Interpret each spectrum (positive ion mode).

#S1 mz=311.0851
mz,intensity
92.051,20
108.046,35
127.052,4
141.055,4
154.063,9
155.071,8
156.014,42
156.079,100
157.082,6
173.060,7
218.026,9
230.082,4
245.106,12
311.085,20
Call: Tentatively Sulfadimethoxine, COc1cc(NS(=O)(=O)c2ccc(N)cc2)nc(OC)n1 or a related isomer (C12H14N4O4S, [M+H]+). This scan alone may not settle the call. Estimated probability 0.66. Elutes at 3.9 min.
Possible structures for C12H14N4O4S [M+H]+ (probability): 0.24 Sulfadimethoxine, COc1cc(NS(=O)(=O)c2ccc(N)cc2)nc(OC)n1; 0.07 Sulfadoxine, COc1ncnc(NS(=O)(=O)c2ccc(N)cc2)c1OC; 0.03 sulphamoprine, COc1cc(OC)nc(NS(=O)(=O)c2ccc(N)cc2)n1; 0.66 other
Peak formulas, by exact mass: 311.085 = precursor; 245.106 = C12H13N4O2+ (loss of H2O2S); 218.026 = C6H8N3O4S+ (loss of C6H7N); 156.014 = C6H6NO2S+ (loss of C6H9N3O2); 155.071 = C8H11O3+ (loss of C4H4N4OS); 154.063 = C6H8N3O2+ (loss of C6H7NO2S); 108.046 = C6H6NO+; 92.051 = C6H6N+

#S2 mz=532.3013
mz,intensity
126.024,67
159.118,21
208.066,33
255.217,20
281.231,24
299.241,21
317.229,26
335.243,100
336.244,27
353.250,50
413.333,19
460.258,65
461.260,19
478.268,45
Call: Best ion formula, uncertain: C26H46NO8S+. Estimated probability 0.59. Elutes at 3.9 min.
Peak formulas, by exact mass: 478.268 = C26H40NO5S+ (loss of 3 H2O); 460.258 = C26H38NO4S+ (loss of H8O4); 255.217 = C16H31S+; 208.066 = C7H14NO4S+; 159.118 = C12H15+; 126.024 = C2H8NO3S+

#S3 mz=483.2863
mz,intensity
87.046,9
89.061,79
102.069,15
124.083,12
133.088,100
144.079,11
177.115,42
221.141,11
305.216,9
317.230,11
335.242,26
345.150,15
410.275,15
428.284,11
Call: Small ions: 89.061 C4H9O2+, 87.046 C4H7O2+. Often a marker: 89.061 (polyethylene glycol unit); isomers are possible. Elutes at 3.9 min.

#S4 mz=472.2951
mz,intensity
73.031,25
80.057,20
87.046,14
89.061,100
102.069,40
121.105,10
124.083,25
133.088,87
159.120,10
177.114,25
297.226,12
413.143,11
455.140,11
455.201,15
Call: Best ion formula, uncertain: C24H42NO8+. This scan alone may not settle the call. Estimated probability 0.75. Elutes at 3.9 min.
Peak formulas, by exact mass: 297.226 = C21H29O+ (loss of C3H13NO7); 177.114 = C8H17O4+; 159.120 = C12H15+; 133.088 = C6H13O3+; 89.061 = C4H9O2+; 87.046 = C4H7O2+

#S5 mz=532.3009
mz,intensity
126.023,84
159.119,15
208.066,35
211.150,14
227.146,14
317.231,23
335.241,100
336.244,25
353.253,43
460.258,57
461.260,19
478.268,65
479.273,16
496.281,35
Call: Best ion formula, uncertain: C26H46NO8S+. Estimated probability 0.59. Elutes at 3.9 min.
Peak formulas, by exact mass: 496.281 = C26H42NO6S+ (loss of 2 H2O); 478.268 = C26H40NO5S+ (loss of 3 H2O); 460.258 = C26H38NO4S+ (loss of H8O4); 211.150 = C16H19+; 208.066 = C7H14NO4S+; 159.119 = C12H15+; 126.023 = C2H8NO3S+

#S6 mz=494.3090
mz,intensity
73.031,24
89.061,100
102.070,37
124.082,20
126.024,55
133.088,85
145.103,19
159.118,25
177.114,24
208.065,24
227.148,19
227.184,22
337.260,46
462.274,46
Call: Small ions: 89.061 C4H9O2+. Often a marker: 89.061 (polyethylene glycol unit); isomers are possible. Elutes at 3.9 min.

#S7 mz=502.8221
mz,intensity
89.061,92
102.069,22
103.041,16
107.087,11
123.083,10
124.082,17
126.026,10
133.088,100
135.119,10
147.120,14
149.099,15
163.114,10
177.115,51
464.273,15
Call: Small ions: 135.119 C10H15+, 123.083 C8H11O+, 107.087 C8H11+, 89.061 C4H9O2+. Often a marker: 89.061 (polyethylene glycol unit); isomers are possible. Elutes at 3.9 min.

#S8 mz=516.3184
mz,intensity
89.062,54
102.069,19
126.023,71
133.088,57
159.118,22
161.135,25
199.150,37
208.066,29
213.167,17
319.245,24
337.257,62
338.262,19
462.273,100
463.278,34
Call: Best ion formula, uncertain: C26H46NO9+. This scan alone may not settle the call. Estimated probability 0.71. Elutes at 4.0 min.
Peak formulas, by exact mass: 462.273 = C22H40NO9+ (loss of C4H6); 319.245 = C24H31+ (loss of C2H15NO9); 213.167 = C16H21+; 199.150 = C15H19+; 161.135 = C12H17+; 159.118 = C12H15+; 133.088 = C6H13O3+; 89.062 = C4H9O2+

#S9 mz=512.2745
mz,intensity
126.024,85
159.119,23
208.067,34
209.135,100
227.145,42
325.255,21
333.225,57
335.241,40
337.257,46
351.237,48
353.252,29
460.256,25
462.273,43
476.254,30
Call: Best ion formula, uncertain: C26H42NO7S+. Estimated probability 0.78. Elutes at 4.0 min.
Peak formulas, by exact mass: 476.254 = C26H38NO5S+ (loss of 2 H2O); 208.067 = C7H14NO4S+; 159.119 = C12H15+; 126.024 = C2H8NO3S+

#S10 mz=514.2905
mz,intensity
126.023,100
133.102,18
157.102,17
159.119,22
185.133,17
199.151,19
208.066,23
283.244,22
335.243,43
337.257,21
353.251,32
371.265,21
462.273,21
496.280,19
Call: Ion C26H44NO7S+, likely [M+H]+ of C26H43NO7S; structure open. Estimated probability 0.71. Elutes at 4.1 min.
Peak formulas, by exact mass: 496.280 = C26H42NO6S+ (loss of H2O); 371.265 = C21H39O3S+ (loss of C5H5NO4); 208.066 = C7H14NO4S+; 185.133 = C14H17+; 157.102 = C12H13+; 133.102 = C10H13+; 126.023 = C2H8NO3S+

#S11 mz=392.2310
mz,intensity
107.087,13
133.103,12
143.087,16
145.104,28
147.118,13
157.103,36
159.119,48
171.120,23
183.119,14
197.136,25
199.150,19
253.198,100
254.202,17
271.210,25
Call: Best ion formula, uncertain: C22H34NO3S+. Estimated probability 0.69. Elutes at 4.1 min.
Peak formulas, by exact mass: 171.120 = C10H19S+; 157.103 = C12H13+; 147.118 = C11H15+; 143.087 = C11H11+; 133.103 = C10H13+; 107.087 = C8H11+

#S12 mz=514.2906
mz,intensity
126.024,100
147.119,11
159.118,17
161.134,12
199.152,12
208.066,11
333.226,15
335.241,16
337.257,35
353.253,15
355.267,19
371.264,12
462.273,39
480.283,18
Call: Best ion formula, uncertain: C26H44NO7S+. Estimated probability 0.72. Elutes at 4.2 min.
Peak formulas, by exact mass: 208.066 = C7H14NO4S+; 199.152 = C12H23S+; 161.134 = C12H17+; 159.118 = C12H15+; 147.119 = C11H15+; 126.024 = C2H8NO3S+

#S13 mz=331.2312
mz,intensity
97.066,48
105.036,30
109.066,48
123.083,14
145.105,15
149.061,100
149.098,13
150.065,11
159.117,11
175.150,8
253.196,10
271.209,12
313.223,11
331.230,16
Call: Tentatively hydroxyprogesterone, CC(=O)C1(O)CCC2C3CCC4=CC(=O)CCC4(C)C3CCC21C or a related isomer (C21H30O3, [M+H]+). Estimated probability 0.58. Elutes at 4.2 min.
Possible structures for C21H30O3 [M+H]+ (probability): 0.24 hydroxyprogesterone, CC(=O)C1(O)CCC2C3CCC4=CC(=O)CCC4(C)C3CCC21C; 0.22 16alpha-hydroxyprogesterone, CC(=O)C1C(O)CC2C3CCC4=CC(=O)CCC4(C)C3CCC21C; 0.05 CC(=O)C1CCC2(O)C3CCC4=CC(=O)CCC4(C)C3CCC12C; 0.05 15beta-Hydroxyprogesterone, CC(=O)C1CC(O)C2C3CCC4=CC(=O)CCC4(C)C3CCC12C; 0.04 12b-hydroxy-pregn-4-en-3,20-dione, CC(=O)C1CCC2C3CCC4=CC(=O)CCC4(C)C3CC(O)C12C; 0.40 other
Peak formulas, by exact mass: 331.230 = precursor; 271.209 = C19H27O+ (loss of C2H4O2); 253.196 = C19H25+ (loss of C2H6O3); 175.150 = C13H19+ (loss of C8H12O3); 159.117 = C12H15+ (loss of C9H16O3); 149.098 = C10H13O+ (loss of C11H18O2); 149.061 = C9H9O2+ (loss of C12H22O); 123.083 = C8H11O+; 109.066 = C7H9O+; 105.036 = C7H5O+; 97.066 = C6H9O+

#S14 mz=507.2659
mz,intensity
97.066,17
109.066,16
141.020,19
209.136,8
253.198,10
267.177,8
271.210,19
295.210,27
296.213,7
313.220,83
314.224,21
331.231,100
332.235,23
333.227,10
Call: Ion C27H39O9+, likely [M+H]+ of C27H38O9; structure open. This scan alone may not settle the call. Estimated probability 0.87. Elutes at 4.2 min.
Possible structures for C27H38O9 [M+H]+ (probability): 0.21 11-Hydroxyprogesterone 11-glucuronide, CC(=O)C1CCC2C3CCC4=CC(=O)CCC4(C)C3C(OC3OC(C(=O)O)C(O)C(O)C3O)CC12C; 0.79 other
Peak formulas, by exact mass: 331.231 = C21H31O3+ (loss of C6H8O6); 313.220 = C21H29O2+ (loss of C6H10O7); 271.210 = C19H27O+; 267.177 = C19H23O+; 253.198 = C19H25+; 209.136 = C16H17+; 141.020 = C6H5O4+; 109.066 = C7H9O+; 97.066 = C6H9O+

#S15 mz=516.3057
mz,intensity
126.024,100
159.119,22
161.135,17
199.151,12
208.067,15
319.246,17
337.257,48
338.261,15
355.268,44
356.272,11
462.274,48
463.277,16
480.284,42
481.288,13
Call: Likely taurohyocholic acid, CC(CCC(=O)NCCS(=O)(=O)O)C1CCC2C3C(O)C(O)C4CC(O)CCC4(C)C3CCC12C (C26H45NO7S, [M+H]+). Estimated probability 0.74. Elutes at 4.2 min.
Possible structures for C26H45NO7S [M+H]+ (probability): 0.74 taurohyocholic acid, CC(CCC(=O)NCCS(=O)(=O)O)C1CCC2C3C(O)C(O)C4CC(O)CCC4(C)C3CCC12C; 0.26 other
Peak formulas, by exact mass: 480.284 = C26H42NO5S+ (loss of 2 H2O); 462.274 = C26H40NO4S+ (loss of 3 H2O); 208.067 = C7H14NO4S+ (piece *C(C)CCC(=O)NCCS(=O)(=O)O); 161.135 = C12H17+; 159.119 = C12H15+; 126.024 = C2H8NO3S+

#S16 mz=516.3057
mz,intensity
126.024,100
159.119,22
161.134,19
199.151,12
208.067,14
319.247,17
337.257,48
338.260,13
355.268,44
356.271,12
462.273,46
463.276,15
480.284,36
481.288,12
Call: Likely taurohyocholic acid, CC(CCC(=O)NCCS(=O)(=O)O)C1CCC2C3C(O)C(O)C4CC(O)CCC4(C)C3CCC12C (C26H45NO7S, [M+H]+). Likely class: Steroids and steroid derivatives. Estimated probability 0.74. Elutes at 4.2 min.
Possible structures for C26H45NO7S [M+H]+ (probability): 0.74 taurohyocholic acid, CC(CCC(=O)NCCS(=O)(=O)O)C1CCC2C3C(O)C(O)C4CC(O)CCC4(C)C3CCC12C; 0.26 other
Peak formulas, by exact mass: 480.284 = C26H42NO5S+ (loss of 2 H2O); 462.273 = C26H40NO4S+ (loss of 3 H2O); 208.067 = C7H14NO4S+ (piece *C(C)CCC(=O)NCCS(=O)(=O)O); 161.134 = C12H17+; 159.119 = C12H15+; 126.024 = C2H8NO3S+

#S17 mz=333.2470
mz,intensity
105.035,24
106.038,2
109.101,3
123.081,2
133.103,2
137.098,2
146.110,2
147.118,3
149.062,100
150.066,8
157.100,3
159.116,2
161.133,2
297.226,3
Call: Ion formula C21H33O3+; adduct and structure open. This scan alone may not settle the call. Estimated probability 0.95. Elutes at 4.3 min.
Possible structures for C21H32O3 [M+H]+ (probability): 0.18 5beta-dihydrodeoxycorticosterone, CC12CCC(=O)CC1CCC1C2CCC2(C)C(C(=O)CO)CCC12; 0.08 17alpha-hydroxypregnenolone, CC(=O)C1(O)CCC2C3CC=C4CC(O)CCC4(C)C3CCC21C; 0.06 Alfaxalone, CC(=O)C1CCC2C3CCC4CC(O)CCC4(C)C3C(=O)CC12C; 0.05 CC(=O)C12OC1CC1C3CCC4CC(O)CCC4(C)C3CCC12C; 0.03 CC(=O)C1CCC2C3CC(O)C4CC(O)CCC4(C)C3=CCC12C; 0.60 other
Peak formulas, by exact mass: 149.062 = C9H9O2+ (loss of C12H24O); 105.035 = C7H5O+

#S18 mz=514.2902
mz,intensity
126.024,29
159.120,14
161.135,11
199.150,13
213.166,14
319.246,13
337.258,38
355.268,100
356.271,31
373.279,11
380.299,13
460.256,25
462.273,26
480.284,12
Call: Ion C26H44NO7S+, likely [M+H]+ of C26H43NO7S; structure open. Estimated probability 0.73. Elutes at 4.4 min.
Possible structures for C26H43NO7S [M+H]+ (probability): 0.09 7-oxo-taurodeoxycholate, CC(CCC(=O)NCCS(=O)(=O)O)C1CCC2C3C(=O)CC4CC(O)CCC4(C)C3CC(O)C12C; 0.03 CC(CCC(=O)NCCS(=O)(=O)O)C1CCC23C4C(CC(O)C12C)C1(C)CCC(O)CC1CC43O; 0.88 other
Peak formulas, by exact mass: 460.256 = C26H38NO4S+ (loss of 3 H2O); 159.120 = C9H19S+; 126.024 = C2H8NO3S+

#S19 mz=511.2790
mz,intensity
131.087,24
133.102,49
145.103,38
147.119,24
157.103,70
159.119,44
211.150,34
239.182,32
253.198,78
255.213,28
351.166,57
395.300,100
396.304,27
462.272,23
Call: Ion C27H43O7S+, likely [M+H]+ of C27H42O7S; structure open. Estimated probability 0.75. Elutes at 4.5 min.
Peak formulas, by exact mass: 395.300 = C24H43O2S+ (loss of C3O5); 351.166 = C19H27O4S+ (loss of C8H16O3); 159.119 = C12H15+; 157.103 = C12H13+; 147.119 = C11H15+; 145.103 = C11H13+; 133.102 = C10H13+; 131.087 = C10H11+

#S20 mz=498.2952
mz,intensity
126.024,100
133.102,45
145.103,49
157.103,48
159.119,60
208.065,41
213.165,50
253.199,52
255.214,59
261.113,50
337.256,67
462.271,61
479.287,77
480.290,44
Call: Best ion formula, uncertain: C26H44NO6S+. Estimated probability 0.85. Elutes at 4.5 min.
Peak formulas, by exact mass: 462.271 = C26H40NO4S+ (loss of 2 H2O); 261.113 = C15H17O4+; 213.165 = C16H21+; 208.065 = C7H14NO4S+; 159.119 = C12H15+; 157.103 = C12H13+; 145.103 = C11H13+; 133.102 = C10H13+; 126.024 = C2H8NO3S+

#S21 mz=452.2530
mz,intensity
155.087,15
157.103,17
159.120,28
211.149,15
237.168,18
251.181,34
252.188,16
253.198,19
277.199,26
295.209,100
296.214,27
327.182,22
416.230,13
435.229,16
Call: Ion C24H38NO5S+, likely [M+H]+ of C24H37NO5S; structure open. Estimated probability 0.75. Elutes at 4.5 min.
Peak formulas, by exact mass: 416.230 = C24H34NO3S+ (loss of 2 H2O); 327.182 = C21H27OS+ (loss of C3H11NO4); 211.149 = C16H19+; 159.120 = C9H19S+; 157.103 = C12H13+; 155.087 = C12H11+

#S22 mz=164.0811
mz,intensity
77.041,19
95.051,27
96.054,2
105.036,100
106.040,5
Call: Best ion formula, uncertain: C10H11O2+. The selected precursor is its M+1 isotope peak. Elutes at 4.6 min.

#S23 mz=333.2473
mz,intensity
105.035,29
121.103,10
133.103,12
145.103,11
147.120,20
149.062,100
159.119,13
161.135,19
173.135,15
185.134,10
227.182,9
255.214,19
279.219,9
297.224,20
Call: Best ion formula, uncertain: C21H33O3+. Estimated probability 0.71. Elutes at 4.6 min.
Possible structures for C21H32O3 [M+H]+ (probability): 0.06 17alpha-hydroxypregnenolone, CC(=O)C1(O)CCC2C3CC=C4CC(O)CCC4(C)C3CCC21C; 0.04 Alfaxalone, CC(=O)C1CCC2C3CCC4CC(O)CCC4(C)C3C(=O)CC12C; 0.90 other
Peak formulas, by exact mass: 297.224 = C21H29O+ (loss of 2 H2O); 255.214 = C19H27+ (loss of C2H6O3); 227.182 = C17H23+ (loss of C4H10O3); 185.134 = C14H17+ (loss of C7H16O3); 173.135 = C13H17+ (loss of C8H16O3); 161.135 = C12H17+ (loss of C9H16O3); 159.119 = C12H15+ (loss of C9H18O3); 149.062 = C9H9O2+ (loss of C12H24O); 145.103 = C11H13+ (loss of C10H20O3); 133.103 = C10H13+; 121.103 = C9H13+; 105.035 = C7H5O+

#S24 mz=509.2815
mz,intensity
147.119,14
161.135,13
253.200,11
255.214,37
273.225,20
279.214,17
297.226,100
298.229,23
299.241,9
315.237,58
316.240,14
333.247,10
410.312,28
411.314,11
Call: Best ion formula, uncertain: C27H41O9+. Another ion of the same compound would help confirm this. Estimated probability 0.52. Elutes at 4.6 min.
Peak formulas, by exact mass: 333.247 = C21H33O3+ (loss of C6H8O6); 315.237 = C21H31O2+ (loss of C6H10O7); 299.241 = C21H31O+; 297.226 = C21H29O+; 279.214 = C21H27+; 273.225 = C19H29O+; 255.214 = C19H27+; 161.135 = C12H17+; 147.119 = C11H15+

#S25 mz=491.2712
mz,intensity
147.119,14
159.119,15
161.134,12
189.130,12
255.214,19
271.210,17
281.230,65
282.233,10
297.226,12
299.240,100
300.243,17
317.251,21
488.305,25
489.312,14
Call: Ion formula C27H39O8+; adduct and structure open. This scan alone may not settle the call. Estimated probability 0.91. Elutes at 4.6 min.
Peak formulas, by exact mass: 317.251 = C21H33O2+ (loss of C6H6O6); 299.240 = C21H31O+ (loss of C6H8O7); 297.226 = C21H29O+ (loss of C6H10O7); 281.230 = C21H29+; 271.210 = C19H27O+; 255.214 = C19H27+; 189.130 = C13H17O+; 161.134 = C12H17+; 159.119 = C12H15+; 147.119 = C11H15+

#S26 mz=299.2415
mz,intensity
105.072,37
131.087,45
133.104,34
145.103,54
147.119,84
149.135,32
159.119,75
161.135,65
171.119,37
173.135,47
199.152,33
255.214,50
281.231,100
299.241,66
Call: Best ion formula, uncertain: C21H31O+. Estimated probability 0.80. Elutes at 4.6 min.
Peak formulas, by exact mass: 299.241 = precursor; 281.231 = C21H29+ (loss of H2O); 255.214 = C19H27+ (loss of C2H4O); 173.135 = C13H17+ (loss of C8H14O); 171.119 = C13H15+ (loss of C8H16O); 161.135 = C12H17+ (loss of C9H14O); 159.119 = C12H15+ (loss of C9H16O); 149.135 = C11H17+ (loss of C10H14O); 147.119 = C11H15+ (loss of C10H16O); 145.103 = C11H13+ (loss of C10H18O); 131.087 = C10H11+ (loss of C11H20O); 105.072 = C8H9+ (loss of C13H22O)

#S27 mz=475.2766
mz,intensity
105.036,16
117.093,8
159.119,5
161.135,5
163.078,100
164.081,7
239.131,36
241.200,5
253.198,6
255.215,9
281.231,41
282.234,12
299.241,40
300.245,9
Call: Precursor loses C6H8O6 to 299.241. Ranked ion formulas (unconfirmed): C24H43O7S+, score 0.18. Elutes at 4.6 min.

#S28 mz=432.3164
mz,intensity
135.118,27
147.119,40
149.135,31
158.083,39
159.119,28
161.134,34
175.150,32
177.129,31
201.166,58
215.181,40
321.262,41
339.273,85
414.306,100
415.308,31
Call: Tentatively glycodeoxycholic acid, CC(CCC(=O)NCC(=O)O)C1CCC2C3CCC4CC(O)CCC4(C)C3CC(O)C12C (C26H43NO5, [M+H-H2O]+). Likely class: Steroids and steroid derivatives. This scan alone may not settle the call. Estimated probability 0.55. Elutes at 4.7 min.
Possible structures for C26H43NO5 [M+H-H2O]+ (probability): 0.55 glycodeoxycholic acid, CC(CCC(=O)NCC(=O)O)C1CCC2C3CCC4CC(O)CCC4(C)C3CC(O)C12C; 0.45 other
Peak formulas, by exact mass: 414.306 = C26H40NO3+ (loss of H2O); 339.273 = C24H35O+ (loss of C2H7NO3); 321.262 = C24H33+ (loss of C2H9NO4); 215.181 = C16H23+; 201.166 = C15H21+; 177.129 = C12H17O+; 175.150 = C13H19+; 161.134 = C12H17+; 159.119 = C12H15+; 158.083 = C7H12NO3+; 149.135 = C11H17+; 147.119 = C11H15+; 135.118 = C10H15+

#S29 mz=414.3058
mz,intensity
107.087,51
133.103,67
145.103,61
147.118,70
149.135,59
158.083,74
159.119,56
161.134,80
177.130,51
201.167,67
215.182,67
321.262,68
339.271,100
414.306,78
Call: Tentatively Glycoursodeoxycholic acid, CC(CCC(=O)NCC(=O)O)C1CCC2C3C(O)CC4CC(O)CCC4(C)C3CCC12C (C26H43NO5, [M+H-2H2O]+). Estimated probability 0.67. Elutes at 4.7 min.
Possible structures for C26H43NO5 [M+H-2H2O]+ (probability): 0.67 Glycoursodeoxycholic acid, CC(CCC(=O)NCC(=O)O)C1CCC2C3C(O)CC4CC(O)CCC4(C)C3CCC12C; 0.03 glycodeoxycholic acid, CC(CCC(=O)NCC(=O)O)C1CCC2C3CCC4CC(O)CCC4(C)C3CC(O)C12C; 0.03 Glycohyodeoxycholic acid, CC(CCC(=O)NCC(=O)O)C1CCC2C3CC(O)C4CC(O)CCC4(C)C3CCC12C; 0.27 other
Peak formulas, by exact mass: 414.306 = precursor; 339.271 = C24H35O+ (loss of C2H5NO2); 321.262 = C24H33+ (loss of C2H7NO3); 215.182 = C16H23+ (loss of C10H17NO3); 201.167 = C15H21+; 177.130 = C12H17O+; 161.134 = C12H17+; 159.119 = C12H15+; 158.083 = C7H12NO3+; 149.135 = C11H17+; 147.118 = C11H15+; 145.103 = C11H13+; 133.103 = C10H13+; 107.087 = C8H11+

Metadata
Organism: Homo sapiens
Acquired on: maXis
Study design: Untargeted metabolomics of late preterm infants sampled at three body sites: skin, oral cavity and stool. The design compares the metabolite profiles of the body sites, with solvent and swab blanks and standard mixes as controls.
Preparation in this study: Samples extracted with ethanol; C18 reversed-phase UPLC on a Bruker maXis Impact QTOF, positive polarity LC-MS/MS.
Sample: method: C18 RP-UPLC maXis Impact positive mode; material: feces; clinical group: healthy late preterm infant
